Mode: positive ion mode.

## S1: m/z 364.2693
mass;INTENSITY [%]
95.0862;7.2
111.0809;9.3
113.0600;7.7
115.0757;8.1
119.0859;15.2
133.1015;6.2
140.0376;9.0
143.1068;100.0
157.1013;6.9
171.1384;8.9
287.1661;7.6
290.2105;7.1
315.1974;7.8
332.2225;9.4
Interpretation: Likely formula C18H34O6 ([M+NH4]+, ion C18H38NO6+). RT = 628 s.
Fragment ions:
  171.1384 C10H19O2+ (loss of C8H19NO4)
  157.1013 C12H13+
  143.1068 C8H15O2+
  133.1015 C10H13+
  119.0859 C9H11+
  115.0757 C6H11O2+
  113.0600 C6H9O2+
  111.0809 C7H11O+
  95.0862 C7H11+

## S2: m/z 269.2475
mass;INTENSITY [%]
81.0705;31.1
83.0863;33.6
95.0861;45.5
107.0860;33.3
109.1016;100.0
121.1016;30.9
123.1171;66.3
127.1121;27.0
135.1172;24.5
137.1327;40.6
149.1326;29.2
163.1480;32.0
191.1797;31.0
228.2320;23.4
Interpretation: Likely formula C17H32O2 ([M+H]+, ion C17H33O2+). RT = 631 s.
Fragment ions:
  191.1797 C14H23+ (loss of C3H10O2)
  137.1327 C10H17+ (loss of C7H16O2)
  135.1172 C10H15+ (loss of C7H18O2)
  127.1121 C8H15O+ (loss of C9H18O)
  123.1171 C9H15+ (loss of C8H18O2)
  121.1016 C9H13+ (loss of C8H20O2)
  109.1016 C8H13+ (loss of C9H20O2)
  107.0860 C8H11+ (loss of C9H22O2)
  95.0861 C7H11+ (loss of C10H22O2)
  83.0863 C6H11+ (loss of C11H22O2)
  81.0705 C6H9+ (loss of C11H24O2)
Structure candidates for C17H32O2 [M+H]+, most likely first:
  12% CC(O)CC1C(C)(O)CCC2C(C)(C)CCCC21C
  3% CC1CC(C)(C)C2CCC(C)(O)C(CCO)C2(C)C1
  85% none of these

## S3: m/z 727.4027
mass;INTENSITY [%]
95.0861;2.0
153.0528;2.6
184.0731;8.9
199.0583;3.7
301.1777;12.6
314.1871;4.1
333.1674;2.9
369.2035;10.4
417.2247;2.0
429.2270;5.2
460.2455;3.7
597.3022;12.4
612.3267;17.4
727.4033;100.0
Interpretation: Low-mass fragments fit 95.0861 C7H11+. RT = 631 s

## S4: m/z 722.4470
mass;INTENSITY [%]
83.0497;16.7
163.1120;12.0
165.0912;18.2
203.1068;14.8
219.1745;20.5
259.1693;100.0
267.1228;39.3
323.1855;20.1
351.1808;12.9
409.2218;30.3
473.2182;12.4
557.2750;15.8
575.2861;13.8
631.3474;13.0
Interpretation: Tentative composition C39H64NO11+. This ion alone may not settle the call. RT = 632 s.
Fragment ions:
  351.1808 C19H27O6+
  323.1855 C18H27O5+
  267.1228 C14H19O5+
  259.1693 C17H23O2+
  219.1745 C15H23O+
  203.1068 C13H15O2+
  165.0912 C10H13O2+
  163.1120 C11H15O+
  83.0497 C5H7O+

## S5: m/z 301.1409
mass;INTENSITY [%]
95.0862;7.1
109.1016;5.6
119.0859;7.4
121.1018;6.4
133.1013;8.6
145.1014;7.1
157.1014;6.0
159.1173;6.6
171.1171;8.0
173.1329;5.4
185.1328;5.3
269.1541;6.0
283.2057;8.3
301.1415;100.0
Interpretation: Likely formula C16H22O4 ([M+Na]+, ion C16H22NaO4+). RT = 633 s.
Fragment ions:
  301.1415 C16H22NaO4+ (precursor)
  185.1328 C14H17+ (loss of C2H5NaO4)
  173.1329 C13H17+ (loss of C3H5NaO4)
  171.1171 C13H15+ (loss of C3H7NaO4)
  159.1173 C12H15+ (loss of C4H7NaO4)
  157.1014 C12H13+ (loss of C4H9NaO4)
  133.1013 C10H13+ (loss of C6H9NaO4)
  121.1018 C9H13+ (loss of C7H9NaO4)
  119.0859 C9H11+ (loss of C7H11NaO4)
  109.1016 C8H13+ (loss of C8H9NaO4)
  95.0862 C7H11+

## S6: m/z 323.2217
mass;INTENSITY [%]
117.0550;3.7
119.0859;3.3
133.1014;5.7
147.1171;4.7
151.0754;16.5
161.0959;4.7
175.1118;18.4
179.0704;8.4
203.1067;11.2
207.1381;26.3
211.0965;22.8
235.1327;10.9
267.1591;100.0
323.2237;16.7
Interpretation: Likely formula C19H30O4 ([M+H]+, ion C19H31O4+). RT = 634 s.
Fragment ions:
  323.2237 C19H31O4+ (precursor)
  267.1591 C15H23O4+ (loss of C4H8)
  211.0965 C11H15O4+ (loss of C8H16)
  207.1381 C13H19O2+ (loss of C6H12O2)
  179.0704 C10H11O3+ (loss of C9H20O)
  175.1118 C12H15O+ (loss of C7H16O3)
  161.0959 C11H13O+ (loss of C8H18O3)
  151.0754 C9H11O2+ (loss of C10H20O2)
  147.1171 C11H15+ (loss of C8H16O4)
  133.1014 C10H13+ (loss of C9H18O4)

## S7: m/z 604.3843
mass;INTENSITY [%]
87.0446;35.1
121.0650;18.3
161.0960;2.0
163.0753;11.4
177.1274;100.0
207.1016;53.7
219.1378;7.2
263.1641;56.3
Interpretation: Likely Cc1cc(CCC(=O)OCCOCCOCCOC(=O)CCc2cc(C)c(O)c(C(C)(C)C)c2)cc(C(C)(C)C)c1O (C34H50O8, [M+NH4]+). Class: Benzene and substituted derivatives. RT = 637 s.
Fragment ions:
  219.1378 C14H19O2+ (*C(=O)CCc1cc(C)c(O)c(C(C)(C)C)c1)
  207.1016 C12H15O3+
  177.1274 C12H17O+ (*Cc1cc(C)c(O)c(C(C)(C)C)c1)
  163.0753 C10H11O2+
  121.0650 C8H9O+
  87.0446 C4H7O2+
Structure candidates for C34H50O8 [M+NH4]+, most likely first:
  85% Cc1cc(CCC(=O)OCCOCCOCCOC(=O)CCc2cc(C)c(O)c(C(C)(C)C)c2)cc(C(C)(C)C)c1O
  15% none of these

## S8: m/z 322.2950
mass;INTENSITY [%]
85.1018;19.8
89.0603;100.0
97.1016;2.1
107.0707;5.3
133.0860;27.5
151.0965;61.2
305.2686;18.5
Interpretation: Tentatively 2-[2-(2-undecoxyethoxy)ethoxy]ethanol, CCCCCCCCCCCOCCOCCOCCO or a related isomer (C17H36O4, [M+NH4]+). Class: Organooxygen compounds. RT = 637 s.
Fragment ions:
  151.0965 C6H15O4+ (loss of C11H25N)
  107.0707 C4H11O3+
  85.1018 C6H13+
Structure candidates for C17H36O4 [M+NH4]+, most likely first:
  69% 2-[2-(2-undecoxyethoxy)ethoxy]ethanol, CCCCCCCCCCCOCCOCCOCCO
  7% 2-[2-[2-(9-methyldecoxy)ethoxy]ethoxy]ethanol, CC(C)CCCCCCCCOCCOCCOCCO
  24% none of these

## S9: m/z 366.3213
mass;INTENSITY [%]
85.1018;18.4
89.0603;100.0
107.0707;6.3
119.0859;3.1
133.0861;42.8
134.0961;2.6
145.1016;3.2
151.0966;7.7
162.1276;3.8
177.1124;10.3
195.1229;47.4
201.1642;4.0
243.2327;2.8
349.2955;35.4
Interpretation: Tentatively 2-[2-[2-(2-undecoxyethoxy)ethoxy]ethoxy]ethanol, CCCCCCCCCCCOCCOCCOCCOCCO or a related isomer (C19H40O5, [M+NH4]+). Class: Organooxygen compounds. RT = 638 s.
Fragment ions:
  349.2955 C19H41O5+ (loss of NH3)
  195.1229 C8H19O5+ (loss of C11H25N)
  151.0966 C6H15O4+
  107.0707 C4H11O3+
  85.1018 C6H13+
Structure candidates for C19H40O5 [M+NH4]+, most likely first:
  27% 2-[2-[2-(2-undecoxyethoxy)ethoxy]ethoxy]ethanol, CCCCCCCCCCCOCCOCCOCCOCCO
  73% none of these

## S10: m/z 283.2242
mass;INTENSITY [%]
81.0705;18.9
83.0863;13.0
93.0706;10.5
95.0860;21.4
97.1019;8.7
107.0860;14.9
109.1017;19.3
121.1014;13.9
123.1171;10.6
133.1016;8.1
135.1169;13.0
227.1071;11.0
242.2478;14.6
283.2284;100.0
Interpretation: Tentative composition C17H31O3+. RT = 640 s.
Fragment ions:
  283.2284 C17H31O3+ (precursor)
  135.1169 C10H15+ (loss of C7H16O3)
  133.1016 C10H13+ (loss of C7H18O3)
  123.1171 C9H15+ (loss of C8H16O3)
  121.1014 C9H13+ (loss of C8H18O3)
  109.1017 C8H13+ (loss of C9H18O3)
  107.0860 C8H11+ (loss of C9H20O3)
  97.1019 C7H13+ (loss of C10H18O3)
  95.0860 C7H11+ (loss of C10H20O3)
  93.0706 C7H9+ (loss of C10H22O3)
  83.0863 C6H11+
  81.0705 C6H9+

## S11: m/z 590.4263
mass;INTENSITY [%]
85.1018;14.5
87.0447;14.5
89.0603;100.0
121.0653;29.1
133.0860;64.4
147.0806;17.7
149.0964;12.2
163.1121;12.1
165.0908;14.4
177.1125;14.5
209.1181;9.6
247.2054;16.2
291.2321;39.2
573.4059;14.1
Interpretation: Tentatively CCCCCCCCCc1ccc(OCCOCCOCCOCCOCCOCCOCCOCCO)cc1 or a related isomer (C31H56O9, [M+NH4]+). Class: Phenol ethers. RT = 640 s.
Fragment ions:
  291.2321 C19H31O2+
  209.1181 C12H17O3+
  165.0908 C10H13O2+
  163.1121 C11H15O+
  149.0964 C10H13O+
  147.0806 C10H11O+
  121.0653 C8H9O+
  87.0447 C4H7O2+
  85.1018 C6H13+
Structure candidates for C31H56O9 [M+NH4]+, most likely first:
  30% CCCCCCCCCc1ccc(OCCOCCOCCOCCOCCOCCOCCOCCO)cc1
  20% CCCCCCC(C)(C)c1ccc(OCCOCCOCCOCCOCCOCCOCCOCCO)cc1
  50% none of these

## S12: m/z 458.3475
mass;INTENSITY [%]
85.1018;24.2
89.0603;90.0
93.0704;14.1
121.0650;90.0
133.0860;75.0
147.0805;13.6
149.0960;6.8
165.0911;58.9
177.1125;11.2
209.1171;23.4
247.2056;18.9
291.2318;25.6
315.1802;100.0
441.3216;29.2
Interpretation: The ion is C25H48NO6+. Class: Benzene and substituted derivatives. RT = 641 s.
Fragment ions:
  441.3216 C25H45O6+ (loss of NH3)
  209.1171 C12H17O3+
  165.0911 C10H13O2+
  149.0960 C10H13O+
  147.0805 C10H11O+
  121.0650 C8H9O+
  93.0704 C7H9+
  85.1018 C6H13+

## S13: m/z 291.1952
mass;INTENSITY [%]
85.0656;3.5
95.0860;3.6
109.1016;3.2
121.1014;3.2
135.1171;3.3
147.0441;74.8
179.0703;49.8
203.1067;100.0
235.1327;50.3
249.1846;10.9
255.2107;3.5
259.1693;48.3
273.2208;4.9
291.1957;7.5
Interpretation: Tentatively COC(=O)C=Cc1cc(C(C)(C)C)c(O)c(C(C)(C)C)c1 (C18H26O3, [M+H]+). Class: Cinnamic acids and derivatives. RT = 642 s.
Fragment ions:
  291.1957 C18H27O3+ (precursor)
  259.1693 C17H23O2+ (loss of CH4O)
  203.1067 C13H15O2+ (loss of C5H12O)
  179.0703 C10H11O3+ (loss of C8H16)
  147.0441 C9H7O2+ (loss of C9H20O)
Structure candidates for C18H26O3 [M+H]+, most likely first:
  57% COC(=O)C=Cc1cc(C(C)(C)C)c(O)c(C(C)(C)C)c1
  9% COC(=O)C=Cc1cc(C(C)(C)C)cc(C(C)(C)C)c1O
  34% none of these

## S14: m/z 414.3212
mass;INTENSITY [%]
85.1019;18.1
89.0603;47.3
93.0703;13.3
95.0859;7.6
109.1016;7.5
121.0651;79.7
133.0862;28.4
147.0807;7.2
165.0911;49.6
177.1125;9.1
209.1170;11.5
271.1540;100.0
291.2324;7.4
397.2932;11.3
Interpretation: The ion is C23H44NO5+. RT = 643 s.
Fragment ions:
  209.1170 C12H17O3+
  165.0911 C10H13O2+
  147.0807 C10H11O+
  121.0651 C8H9O+
  109.1016 C8H13+
  95.0859 C7H11+
  93.0703 C7H9+
  85.1019 C6H13+

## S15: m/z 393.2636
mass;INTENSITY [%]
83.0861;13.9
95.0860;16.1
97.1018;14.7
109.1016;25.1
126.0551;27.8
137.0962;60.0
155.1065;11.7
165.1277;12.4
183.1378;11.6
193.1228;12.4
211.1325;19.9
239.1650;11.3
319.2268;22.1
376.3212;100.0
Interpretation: Likely formula C23H36O5 ([M+H]+, ion C23H37O5+). A better scan would help confirm this. RT = 643 s.
Fragment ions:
  239.1650 C14H23O3+ (loss of C9H14O2)
  193.1228 C12H17O2+
  183.1378 C11H19O2+
  165.1277 C11H17O+
  155.1065 C9H15O2+
  137.0962 C9H13O+
  109.1016 C8H13+
  97.1018 C7H13+
  95.0860 C7H11+
  83.0861 C6H11+
Structure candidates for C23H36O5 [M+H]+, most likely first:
  32% Viprostol, C=CC(O)(CC=CC1C(O)CC(=O)C1CC=CCCCC(=O)OC)CCCC
  8% COC(=O)CCCC(O)C(O)C=CC=CC=CC=CC1(O)CCCCCCC1
  6% C=CCCCCCCCC=CC#CCCCC1(OC)CCC(CC(=O)O)OO1
  3% COC(=O)CCC=CCCC1C(=O)CC(O)C1C=CCC(C)(O)CCC1CC1
  51% none of these

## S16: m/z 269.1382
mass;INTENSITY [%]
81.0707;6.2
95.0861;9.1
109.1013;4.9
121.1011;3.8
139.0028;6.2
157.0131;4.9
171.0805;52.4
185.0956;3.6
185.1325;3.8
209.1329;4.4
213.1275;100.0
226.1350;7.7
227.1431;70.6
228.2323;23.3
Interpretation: The ion is C14H21O5+. A better scan would help confirm this. Some main peaks are unassigned, so the spectrum may be mixed. RT = 646 s

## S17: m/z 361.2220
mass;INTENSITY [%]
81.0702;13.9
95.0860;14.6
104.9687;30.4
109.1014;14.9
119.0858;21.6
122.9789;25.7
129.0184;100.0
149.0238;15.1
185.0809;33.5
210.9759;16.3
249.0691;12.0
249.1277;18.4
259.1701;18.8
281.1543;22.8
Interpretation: Tentatively Tributyl citrate, CCCCOC(=O)CC(O)(CC(=O)OCCCC)C(=O)OCCCC (C18H32O7, [M+H]+). Class: Carboxylic acids and derivatives. RT = 648 s.
Fragment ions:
  259.1701 C17H23O2+ (loss of CH10O5)
  185.0809 C9H13O4+ (loss of C9H20O3)
  149.0238 C8H5O3+
  129.0184 C5H5O4+
  119.0858 C9H11+
  109.1014 C8H13+
  95.0860 C7H11+
  81.0702 C6H9+
Structure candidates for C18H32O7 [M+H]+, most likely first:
  62% Tributyl citrate, CCCCOC(=O)CC(O)(CC(=O)OCCCC)C(=O)OCCCC
  38% none of these

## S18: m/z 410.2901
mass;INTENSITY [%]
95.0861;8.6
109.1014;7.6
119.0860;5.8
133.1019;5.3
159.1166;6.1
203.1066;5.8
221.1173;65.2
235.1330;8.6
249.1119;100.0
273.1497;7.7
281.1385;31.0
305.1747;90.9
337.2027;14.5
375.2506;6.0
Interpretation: Likely formula C23H36O5 ([M+NH4]+, ion C23H40NO5+). Some main peaks are unassigned, so the spectrum may be mixed. RT = 648 s

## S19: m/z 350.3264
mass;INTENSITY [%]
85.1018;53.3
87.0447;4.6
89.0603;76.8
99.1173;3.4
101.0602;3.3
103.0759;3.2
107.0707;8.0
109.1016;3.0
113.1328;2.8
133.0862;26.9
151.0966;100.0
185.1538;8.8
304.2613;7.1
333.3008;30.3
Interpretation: Tentatively 2-[2-(2-tridecoxyethoxy)ethoxy]ethanol, CCCCCCCCCCCCCOCCOCCOCCO or a related isomer (C19H40O4, [M+NH4]+). Class: Organooxygen compounds. RT = 648 s.
Fragment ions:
  333.3008 C19H41O4+ (loss of NH3)
  185.1538 C11H21O2+ (loss of C8H23NO2)
  151.0966 C6H15O4+ (loss of C13H29N)
  107.0707 C4H11O3+
  87.0447 C4H7O2+
  85.1018 C6H13+
Structure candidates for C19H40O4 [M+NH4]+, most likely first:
  57% 2-[2-(2-tridecoxyethoxy)ethoxy]ethanol, CCCCCCCCCCCCCOCCOCCOCCO
  43% none of these

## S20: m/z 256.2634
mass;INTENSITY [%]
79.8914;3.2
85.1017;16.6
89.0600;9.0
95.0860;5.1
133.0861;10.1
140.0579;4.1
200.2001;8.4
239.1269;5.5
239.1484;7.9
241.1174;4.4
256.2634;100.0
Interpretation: Tentative composition C16H34NO+. RT = 650 s

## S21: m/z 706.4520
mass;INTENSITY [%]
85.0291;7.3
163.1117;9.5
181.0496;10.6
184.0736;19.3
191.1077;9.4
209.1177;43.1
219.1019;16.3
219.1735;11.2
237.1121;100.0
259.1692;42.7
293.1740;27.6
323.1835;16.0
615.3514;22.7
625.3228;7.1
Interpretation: Tentative composition C39H64NO10+. RT = 651 s.
Fragment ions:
  237.1121 C13H17O4+
  219.1019 C13H15O3+
  209.1177 C12H17O3+
  191.1077 C12H15O2+
  184.0736 C9H12O4+•
  181.0496 C9H9O4+
  163.1117 C11H15O+
  85.0291 C4H5O2+

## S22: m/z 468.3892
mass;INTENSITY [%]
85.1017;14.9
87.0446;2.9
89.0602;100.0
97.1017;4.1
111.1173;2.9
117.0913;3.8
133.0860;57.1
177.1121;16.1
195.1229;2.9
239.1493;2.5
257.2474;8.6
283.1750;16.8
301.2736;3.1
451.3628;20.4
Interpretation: Likely formula C24H50O7 ([M+NH4]+, ion C24H54NO7+). Class: Organooxygen compounds. RT = 652 s.
Fragment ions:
  97.1017 C7H13+
  85.1017 C6H13+
Structure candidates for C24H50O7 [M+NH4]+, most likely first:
  38% Hexaethylene glycol monododecyl ether, CCCCCCCCCCCCOCCOCCOCCOCCOCCOCCO
  5% CCCCCCCCCCC(C)OCCOCCOCCOCCOCCOCCO (in silico)
  57% none of these

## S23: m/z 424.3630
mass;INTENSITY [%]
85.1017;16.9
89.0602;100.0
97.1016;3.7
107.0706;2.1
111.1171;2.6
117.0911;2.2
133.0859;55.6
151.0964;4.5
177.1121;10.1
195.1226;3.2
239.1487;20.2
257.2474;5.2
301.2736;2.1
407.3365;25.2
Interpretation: [M+NH4]+ of C22H46O6; probably Laureth-5, CCCCCCCCCCCCOCCOCCOCCOCCOCCO or a near isomer. Class: Organooxygen compounds. RT = 652 s.
Fragment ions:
  151.0964 C6H15O4+
  85.1017 C6H13+
Structure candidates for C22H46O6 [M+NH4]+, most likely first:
  82% Laureth-5, CCCCCCCCCCCCOCCOCCOCCOCCOCCO
  18% none of these

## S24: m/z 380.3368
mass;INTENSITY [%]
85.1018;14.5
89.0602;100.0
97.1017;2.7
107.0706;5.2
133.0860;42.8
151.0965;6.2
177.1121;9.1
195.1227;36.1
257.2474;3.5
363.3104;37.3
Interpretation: [M+NH4]+ of C20H42O5; probably 3,6,9,12-Tetraoxatetracosan-1-ol, CCCCCCCCCCCCOCCOCCOCCOCCO or a near isomer. Class: Organooxygen compounds. RT = 652 s.
Fragment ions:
  195.1227 C8H19O5+ (loss of C12H27N)
  151.0965 C6H15O4+
  107.0706 C4H11O3+
  85.1018 C6H13+
Structure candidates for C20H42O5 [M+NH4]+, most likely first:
  83% 3,6,9,12-Tetraoxatetracosan-1-ol, CCCCCCCCCCCCOCCOCCOCCOCCO
  6% 2-[2-[2-[2-(3-methylundecoxy)ethoxy]ethoxy]ethoxy]ethanol, CCCCCCCCC(C)CCOCCOCCOCCOCCO
  11% none of these

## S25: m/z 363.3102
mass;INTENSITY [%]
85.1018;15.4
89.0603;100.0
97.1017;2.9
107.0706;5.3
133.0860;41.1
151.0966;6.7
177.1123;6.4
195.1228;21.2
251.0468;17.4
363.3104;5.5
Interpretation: Tentatively 3,6,9,12-Tetraoxatetracosan-1-ol, CCCCCCCCCCCCOCCOCCOCCOCCO or a related isomer (C20H42O5, [M+H]+). Class: Organooxygen compounds. RT = 653 s.
Fragment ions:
  363.3104 C20H43O5+ (precursor)
  195.1228 C8H19O5+ (loss of C12H24)
  151.0966 C6H15O4+
  107.0706 C4H11O3+
  85.1018 C6H13+
Structure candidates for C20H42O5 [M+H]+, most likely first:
  30% 3,6,9,12-Tetraoxatetracosan-1-ol, CCCCCCCCCCCCOCCOCCOCCOCCO
  3% 2-[2-[2-[2-(3-methylundecoxy)ethoxy]ethoxy]ethoxy]ethanol, CCCCCCCCC(C)CCOCCOCCOCCOCCO
  67% none of these

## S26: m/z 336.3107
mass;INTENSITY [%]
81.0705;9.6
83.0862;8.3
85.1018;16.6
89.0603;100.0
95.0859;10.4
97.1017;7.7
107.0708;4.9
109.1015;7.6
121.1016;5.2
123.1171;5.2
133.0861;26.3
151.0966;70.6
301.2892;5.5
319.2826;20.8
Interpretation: [M+NH4]+ of C18H38O4; probably Triethylene Glycol Monododecyl Ether, CCCCCCCCCCCCOCCOCCOCCO or a near isomer. Class: Organooxygen compounds. RT = 655 s.
Fragment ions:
  151.0966 C6H15O4+ (loss of C12H27N)
  123.1171 C9H15+
  121.1016 C9H13+
  109.1015 C8H13+
  107.0708 C4H11O3+
  97.1017 C7H13+
  95.0859 C7H11+
  85.1018 C6H13+
  83.0862 C6H11+
  81.0705 C6H9+
Structure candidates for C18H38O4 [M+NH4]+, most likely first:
  70% Triethylene Glycol Monododecyl Ether, CCCCCCCCCCCCOCCOCCOCCO
  6% 2-[2-[2-(10-methylundecoxy)ethoxy]ethoxy]ethanol, CC(C)CCCCCCCCCOCCOCCOCCO
  5% 2-[2-[2-(3-methylundecoxy)ethoxy]ethoxy]ethanol, CCCCCCCCC(C)CCOCCOCCOCCO
  4% 2-[2-[2-(9-methylundecoxy)ethoxy]ethoxy]ethanol, CCC(C)CCCCCCCCOCCOCCOCCO
  3% 2-[2-[2-(5-methylundecoxy)ethoxy]ethoxy]ethanol, CCCCCCC(C)CCCCOCCOCCOCCO
  12% none of these

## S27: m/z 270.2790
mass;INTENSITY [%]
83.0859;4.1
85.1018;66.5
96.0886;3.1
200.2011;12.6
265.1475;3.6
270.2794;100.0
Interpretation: Likely formula C17H35NO ([M+H]+, ion C17H36NO+). RT = 659 s.
Fragment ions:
  270.2794 C17H36NO+ (precursor)
  200.2011 C12H26NO+ (loss of C5H10)
  85.1018 C6H13+ (loss of C11H23NO)
  83.0859 C6H11+ (loss of C11H25NO)

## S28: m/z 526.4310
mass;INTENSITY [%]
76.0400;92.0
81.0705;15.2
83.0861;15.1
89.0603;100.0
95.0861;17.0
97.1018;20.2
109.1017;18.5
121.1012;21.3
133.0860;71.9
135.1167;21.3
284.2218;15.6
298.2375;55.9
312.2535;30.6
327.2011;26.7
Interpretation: The ion is C27H60NO8+. Class: Organooxygen compounds. A better scan would help confirm this. RT = 661 s.
Fragment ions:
  135.1167 C10H15+
  121.1012 C9H13+
  109.1017 C8H13+
  97.1018 C7H13+
  95.0861 C7H11+
  83.0861 C6H11+
  81.0705 C6H9+

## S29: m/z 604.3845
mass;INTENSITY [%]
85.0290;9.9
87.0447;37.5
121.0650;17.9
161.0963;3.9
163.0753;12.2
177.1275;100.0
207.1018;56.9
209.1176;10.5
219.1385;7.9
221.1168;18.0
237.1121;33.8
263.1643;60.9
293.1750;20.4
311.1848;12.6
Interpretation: Tentatively Cc1cc(CCC(=O)OCCOCCOCCOC(=O)CCc2cc(C)c(O)c(C(C)(C)C)c2)cc(C(C)(C)C)c1O (C34H50O8, [M+NH4]+). Class: Benzene and substituted derivatives. RT = 663 s.
Fragment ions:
  293.1750 C17H25O4+
  263.1643 C16H23O3+
  237.1121 C13H17O4+
  219.1385 C14H19O2+
  209.1176 C12H17O3+
  207.1018 C12H15O3+
  177.1275 C12H17O+
  163.0753 C10H11O2+
  121.0650 C8H9O+
  87.0447 C4H7O2+
  85.0290 C4H5O2+
Structure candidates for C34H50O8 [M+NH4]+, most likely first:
  66% Cc1cc(CCC(=O)OCCOCCOCCOC(=O)CCc2cc(C)c(O)c(C(C)(C)C)c2)cc(C(C)(C)C)c1O
  3% Cc1cc(CCC(=O)OCCCOCOCCOC(=O)CCc2cc(C)c(O)c(C(C)(C)C)c2)cc(C(C)(C)C)c1O
  31% none of these

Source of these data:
Source given for the study: environmental samples
Mass spectrometer: Q Exactive
Preparation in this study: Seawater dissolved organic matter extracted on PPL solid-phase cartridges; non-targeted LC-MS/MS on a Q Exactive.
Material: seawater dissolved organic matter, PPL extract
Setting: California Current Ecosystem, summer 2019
Extract: PPL solid-phase extraction
Project: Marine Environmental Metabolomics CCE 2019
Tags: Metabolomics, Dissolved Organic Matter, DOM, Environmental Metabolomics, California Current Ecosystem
